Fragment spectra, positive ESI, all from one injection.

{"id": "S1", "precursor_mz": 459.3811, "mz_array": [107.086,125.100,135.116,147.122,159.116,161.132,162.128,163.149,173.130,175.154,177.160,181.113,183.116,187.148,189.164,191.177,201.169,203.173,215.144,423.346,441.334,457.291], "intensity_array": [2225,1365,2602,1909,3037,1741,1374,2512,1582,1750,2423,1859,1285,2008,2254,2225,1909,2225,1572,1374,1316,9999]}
Small ions: 162.128 C11H16N+, 161.132 C12H17+, 159.116 C12H15+, 135.116 C10H15+, 107.086 C8H11+. Retention 6.9 min.

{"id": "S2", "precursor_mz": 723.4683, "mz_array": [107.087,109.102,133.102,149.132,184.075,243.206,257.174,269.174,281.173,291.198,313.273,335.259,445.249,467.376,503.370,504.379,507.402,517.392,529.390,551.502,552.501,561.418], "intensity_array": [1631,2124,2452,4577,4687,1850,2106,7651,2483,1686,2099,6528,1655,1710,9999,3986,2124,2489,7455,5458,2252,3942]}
Neutral losses: C6H10O5 to 561.418. Small ions: 149.132 C11H17+. Retention 7.2 min.

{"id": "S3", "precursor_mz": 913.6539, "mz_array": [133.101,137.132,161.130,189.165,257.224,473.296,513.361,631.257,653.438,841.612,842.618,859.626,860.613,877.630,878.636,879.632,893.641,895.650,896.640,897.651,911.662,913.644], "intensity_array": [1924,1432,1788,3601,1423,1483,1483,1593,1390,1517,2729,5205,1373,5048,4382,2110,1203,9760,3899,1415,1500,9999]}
Neutral losses: 2 H2O to 877.630, 3 H2O to 859.626. Small ions: 137.132 C10H17+, 133.101 C10H13+. Retention 7.4 min.

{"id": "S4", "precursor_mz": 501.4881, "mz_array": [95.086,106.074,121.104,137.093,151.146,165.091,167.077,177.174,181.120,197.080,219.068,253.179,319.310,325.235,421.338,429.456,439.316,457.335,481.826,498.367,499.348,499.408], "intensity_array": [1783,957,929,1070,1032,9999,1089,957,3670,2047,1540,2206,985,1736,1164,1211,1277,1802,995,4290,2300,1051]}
Small ions: 95.086 C7H11+. Retention 7.5 min.

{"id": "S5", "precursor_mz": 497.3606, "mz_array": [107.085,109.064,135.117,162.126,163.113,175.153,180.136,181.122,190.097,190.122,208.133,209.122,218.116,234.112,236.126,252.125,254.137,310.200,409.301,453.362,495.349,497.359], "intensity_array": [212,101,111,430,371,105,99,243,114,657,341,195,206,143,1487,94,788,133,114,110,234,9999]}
Tentative composition C30H50NaO4+. This ion alone may not settle the call. Retention 7.6 min.

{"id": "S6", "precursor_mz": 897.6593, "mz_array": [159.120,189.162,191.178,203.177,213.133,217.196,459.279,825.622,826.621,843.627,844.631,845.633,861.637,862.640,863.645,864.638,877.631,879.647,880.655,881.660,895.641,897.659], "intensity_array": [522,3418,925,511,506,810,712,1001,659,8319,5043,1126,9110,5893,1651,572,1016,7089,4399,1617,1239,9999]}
Neutral losses: H2O to 879.647, 2 H2O to 861.637, 3 H2O to 843.627. Retention 7.9 min.

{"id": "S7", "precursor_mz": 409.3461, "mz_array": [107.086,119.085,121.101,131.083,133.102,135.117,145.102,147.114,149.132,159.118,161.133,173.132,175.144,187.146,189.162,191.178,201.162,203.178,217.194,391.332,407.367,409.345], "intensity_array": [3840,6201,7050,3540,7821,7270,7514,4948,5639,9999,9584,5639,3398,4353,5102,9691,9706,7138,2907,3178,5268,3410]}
The ion is C29H45O+. Retention 7.9 min.
Assigned peaks: 107.086 C8H11+; 119.085 C9H11+; 121.101 C9H13+; 133.102 C10H13+; 135.117 C10H15+; 149.132 C11H17+; 161.133 C12H17+; 173.132 C13H17+; 189.162 C14H21+; 191.178 C14H23+; 203.178 C15H23+; 217.194 C16H25+; 409.345 C29H45O+ (precursor)

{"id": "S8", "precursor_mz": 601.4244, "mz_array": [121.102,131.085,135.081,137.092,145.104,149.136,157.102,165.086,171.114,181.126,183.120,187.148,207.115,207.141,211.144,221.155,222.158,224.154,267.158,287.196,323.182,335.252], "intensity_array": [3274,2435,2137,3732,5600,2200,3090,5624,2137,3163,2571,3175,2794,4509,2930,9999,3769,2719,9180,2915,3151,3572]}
Small ions: 157.102 C12H13+, 135.081 C9H11O+, 131.085 C10H11+. Retention 8.0 min.

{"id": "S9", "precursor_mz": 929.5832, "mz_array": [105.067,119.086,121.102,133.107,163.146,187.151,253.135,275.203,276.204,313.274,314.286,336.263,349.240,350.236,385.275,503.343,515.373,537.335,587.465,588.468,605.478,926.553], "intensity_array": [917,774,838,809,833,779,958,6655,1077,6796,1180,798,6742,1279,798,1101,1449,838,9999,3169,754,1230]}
Small ions: 119.086 C9H11+. Retention 8.0 min.

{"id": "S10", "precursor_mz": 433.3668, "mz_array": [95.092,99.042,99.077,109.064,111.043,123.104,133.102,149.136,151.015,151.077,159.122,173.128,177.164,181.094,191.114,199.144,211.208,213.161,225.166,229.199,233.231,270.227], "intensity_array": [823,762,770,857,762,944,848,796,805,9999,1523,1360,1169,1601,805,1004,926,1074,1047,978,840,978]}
Tentative composition C28H49O3+. Retention 8.0 min.

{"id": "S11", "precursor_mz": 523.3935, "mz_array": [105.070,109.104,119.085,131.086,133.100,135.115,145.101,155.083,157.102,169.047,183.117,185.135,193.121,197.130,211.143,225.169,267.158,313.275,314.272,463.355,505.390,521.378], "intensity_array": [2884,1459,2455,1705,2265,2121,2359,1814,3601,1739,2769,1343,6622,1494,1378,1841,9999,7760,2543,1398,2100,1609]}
Small ions: 145.101 C11H13+, 133.100 C10H13+, 119.085 C9H11+, 105.070 C8H9+. Retention 8.1 min.

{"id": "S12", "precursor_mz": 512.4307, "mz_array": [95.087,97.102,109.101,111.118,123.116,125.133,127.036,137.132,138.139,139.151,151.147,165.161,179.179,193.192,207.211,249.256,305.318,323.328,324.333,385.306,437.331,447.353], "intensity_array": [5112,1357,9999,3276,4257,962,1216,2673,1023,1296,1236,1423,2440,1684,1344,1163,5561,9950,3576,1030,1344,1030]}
Small ions: 137.132 C10H17+, 125.133 C9H17+, 123.116 C9H15+, 109.101 C8H13+, 97.102 C7H13+. Retention 8.2 min.

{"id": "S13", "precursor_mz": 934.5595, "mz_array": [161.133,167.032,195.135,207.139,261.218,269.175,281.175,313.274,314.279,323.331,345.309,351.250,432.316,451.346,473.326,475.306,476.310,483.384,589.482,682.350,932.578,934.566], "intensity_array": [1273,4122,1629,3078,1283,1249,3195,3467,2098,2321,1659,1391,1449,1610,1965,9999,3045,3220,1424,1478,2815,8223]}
Small ions: 161.133 C12H17+. Retention 8.2 min.

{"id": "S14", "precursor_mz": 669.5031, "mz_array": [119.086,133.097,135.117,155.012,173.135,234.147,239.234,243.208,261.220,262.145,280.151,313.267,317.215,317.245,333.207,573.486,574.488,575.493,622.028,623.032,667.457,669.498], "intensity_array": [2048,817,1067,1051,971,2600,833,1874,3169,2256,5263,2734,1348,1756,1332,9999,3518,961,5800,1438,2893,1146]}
Small ions: 135.117 C10H15+, 133.097 C5H13N2O2+. Retention 8.3 min.

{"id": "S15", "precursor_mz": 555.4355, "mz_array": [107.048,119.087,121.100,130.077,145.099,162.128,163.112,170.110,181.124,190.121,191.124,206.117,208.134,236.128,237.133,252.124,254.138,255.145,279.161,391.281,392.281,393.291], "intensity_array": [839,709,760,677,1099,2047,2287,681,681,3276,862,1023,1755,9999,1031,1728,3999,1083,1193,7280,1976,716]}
Small ions: 163.112 C11H15O+, 162.128 C11H16N+. Retention 8.4 min.

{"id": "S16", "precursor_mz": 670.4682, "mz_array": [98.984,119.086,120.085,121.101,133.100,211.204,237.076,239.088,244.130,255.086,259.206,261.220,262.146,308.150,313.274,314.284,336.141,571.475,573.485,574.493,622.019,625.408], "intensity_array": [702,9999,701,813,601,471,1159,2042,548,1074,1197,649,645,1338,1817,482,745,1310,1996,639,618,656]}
Tentative composition C40H64NO7+. Retention 8.6 min.
Assigned peaks: 119.086 C9H11+; 121.101 C9H13+; 133.100 C10H13+; 211.204 C14H27O+; 237.076 C12H13O5+; 255.086 C12H15O6+; 259.206 C18H27O+; 261.220 C18H29O+; 308.150 C16H22NO5+; 313.274 C19H37O3+; 314.284 C22H36N+; 625.408 C38H57O7+

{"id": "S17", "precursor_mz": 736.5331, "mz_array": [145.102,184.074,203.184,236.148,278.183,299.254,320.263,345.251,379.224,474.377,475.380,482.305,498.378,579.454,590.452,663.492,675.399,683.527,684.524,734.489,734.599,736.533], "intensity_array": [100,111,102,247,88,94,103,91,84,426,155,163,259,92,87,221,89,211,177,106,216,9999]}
Small ions: 145.102 C11H13+. Retention 8.6 min.

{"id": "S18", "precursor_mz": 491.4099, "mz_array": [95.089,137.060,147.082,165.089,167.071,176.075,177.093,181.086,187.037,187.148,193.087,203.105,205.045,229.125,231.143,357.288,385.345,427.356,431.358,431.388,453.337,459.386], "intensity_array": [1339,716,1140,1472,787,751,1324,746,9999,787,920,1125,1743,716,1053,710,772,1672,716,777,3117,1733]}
Tentative composition C31H55O4+. Retention 9.2 min.

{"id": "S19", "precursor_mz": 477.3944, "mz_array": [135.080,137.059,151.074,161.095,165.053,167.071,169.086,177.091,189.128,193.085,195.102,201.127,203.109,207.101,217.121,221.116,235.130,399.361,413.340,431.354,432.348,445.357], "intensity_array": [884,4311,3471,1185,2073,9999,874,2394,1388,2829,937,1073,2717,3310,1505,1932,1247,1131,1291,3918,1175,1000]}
Tentative composition C30H53O4+. Retention 9.3 min.
Assigned peaks: 135.080 C9H11O+; 137.059 C8H9O2+; 161.095 C11H13O+; 165.053 C9H9O3+; 167.071 C9H11O3+; 169.086 C9H13O3+; 177.091 C11H13O2+; 193.085 C11H13O3+; 195.102 C11H15O3+; 201.127 C14H17O+; 207.101 C12H15O3+; 217.121 C14H17O2+; 221.116 C13H17O3+; 399.361 C28H47O+; 413.340 C28H45O2+; 431.354 C28H47O3+

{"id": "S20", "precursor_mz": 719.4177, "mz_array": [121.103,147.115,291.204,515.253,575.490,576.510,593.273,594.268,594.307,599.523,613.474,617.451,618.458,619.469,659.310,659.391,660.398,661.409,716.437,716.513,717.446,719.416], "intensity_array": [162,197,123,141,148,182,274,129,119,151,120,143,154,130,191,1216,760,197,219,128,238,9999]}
Unknown. Retention 9.6 min.

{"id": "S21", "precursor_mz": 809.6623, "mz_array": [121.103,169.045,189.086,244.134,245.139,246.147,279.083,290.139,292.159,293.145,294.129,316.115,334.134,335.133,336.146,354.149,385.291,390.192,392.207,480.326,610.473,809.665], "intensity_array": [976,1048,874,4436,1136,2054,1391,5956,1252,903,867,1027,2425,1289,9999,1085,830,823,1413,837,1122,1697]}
No confident match or formula. Retention 10.0 min.

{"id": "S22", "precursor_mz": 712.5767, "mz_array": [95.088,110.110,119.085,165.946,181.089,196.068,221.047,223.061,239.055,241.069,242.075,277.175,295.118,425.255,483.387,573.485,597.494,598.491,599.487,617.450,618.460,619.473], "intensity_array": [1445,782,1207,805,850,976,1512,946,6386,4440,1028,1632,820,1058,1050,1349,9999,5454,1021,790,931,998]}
Small ions: 119.085 C9H11+. Retention 10.0 min.

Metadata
Organism or sample type: Acer (maple)
Mass spectrometer: maXis
Sample metadata: extract: DCM:MeOH 2:1; method: maXis Q-TOF, C18, positive ESI; material: maple leaves
Project: 3DAtta texana fungus garden
MassIVE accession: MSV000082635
